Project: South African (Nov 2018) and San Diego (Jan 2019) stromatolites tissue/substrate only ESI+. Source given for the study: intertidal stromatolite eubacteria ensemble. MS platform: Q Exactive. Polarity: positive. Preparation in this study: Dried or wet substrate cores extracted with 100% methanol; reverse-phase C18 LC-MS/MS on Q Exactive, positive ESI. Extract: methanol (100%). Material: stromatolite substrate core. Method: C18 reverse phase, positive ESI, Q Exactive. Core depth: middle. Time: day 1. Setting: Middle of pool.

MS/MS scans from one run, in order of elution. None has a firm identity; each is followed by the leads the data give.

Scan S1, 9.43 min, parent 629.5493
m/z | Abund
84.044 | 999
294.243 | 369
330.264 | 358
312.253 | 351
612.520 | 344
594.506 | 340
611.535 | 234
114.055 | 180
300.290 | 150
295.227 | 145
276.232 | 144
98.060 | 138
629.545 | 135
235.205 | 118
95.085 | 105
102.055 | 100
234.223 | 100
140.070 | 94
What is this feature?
C36H73N2O6+; most likely C36H72N2O6 as [M+H]+. No structure assigned.
Peaks: 84.044 = C4H6NO+; 95.085 = C7H11+; 98.060 = C5H8NO+; 102.055 = C4H8NO2+; 114.055 = C5H8NO2+; 140.070 = C7H10NO2+; 235.205 = C16H27O+; 276.232 = C18H30NO+; 294.243 = C18H32NO2+; 295.227 = C18H31O3+; 300.290 = C18H38NO2+; 312.253 = C18H34NO3+; 330.264 = C18H36NO4+; 594.506 = C36H68NO5+ (H2O + NH3 lost); 611.535 = C36H71N2O5+ (H2O lost); 612.520 = C36H70NO6+ (NH3 lost); 629.545 = C36H73N2O6+ precursor

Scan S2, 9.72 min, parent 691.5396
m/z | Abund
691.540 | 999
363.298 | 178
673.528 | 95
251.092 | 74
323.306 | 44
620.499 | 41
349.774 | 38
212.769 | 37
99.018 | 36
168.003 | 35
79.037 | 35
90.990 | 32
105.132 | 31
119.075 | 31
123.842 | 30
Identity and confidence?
Mass differences fit H2O to 673.528. By mass alone: 99.018 C3H3N2O2+.

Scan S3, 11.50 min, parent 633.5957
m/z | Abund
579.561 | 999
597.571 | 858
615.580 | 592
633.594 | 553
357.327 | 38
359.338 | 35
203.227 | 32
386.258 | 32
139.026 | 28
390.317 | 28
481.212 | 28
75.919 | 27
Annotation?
Tentative composition C40H77N2O3+.
Peaks: 579.561 = C40H71N2+ (3 H2O lost); 597.571 = C40H73N2O+ (2 H2O lost); 615.580 = C40H75N2O2+ (H2O lost); 633.594 = C40H77N2O3+ precursor

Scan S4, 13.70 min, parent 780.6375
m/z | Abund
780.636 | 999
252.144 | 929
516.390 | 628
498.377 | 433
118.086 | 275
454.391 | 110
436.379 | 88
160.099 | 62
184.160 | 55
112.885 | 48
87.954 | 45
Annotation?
Tentative composition C46H86NO8+.
Peaks: 118.086 = C5H12NO2+; 252.144 = C10H22NO6+; 436.379 = C27H50NO3+; 454.391 = C27H52NO4+; 498.377 = C28H52NO6+; 516.390 = C28H54NO7+; 780.636 = C46H86NO8+ precursor
